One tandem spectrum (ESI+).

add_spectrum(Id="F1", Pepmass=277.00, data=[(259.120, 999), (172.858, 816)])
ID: Reads as inorganic or metal-containing ion. A better scan would help confirm this. Estimated probability 0.78. Observed at 7.5 min.

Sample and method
Acquired on: ABI Sciex 5600 TripleTOF
Study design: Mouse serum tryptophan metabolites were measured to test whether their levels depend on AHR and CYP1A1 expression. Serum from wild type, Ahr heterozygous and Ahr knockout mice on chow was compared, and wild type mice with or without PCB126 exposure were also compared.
Run type: standard
Sample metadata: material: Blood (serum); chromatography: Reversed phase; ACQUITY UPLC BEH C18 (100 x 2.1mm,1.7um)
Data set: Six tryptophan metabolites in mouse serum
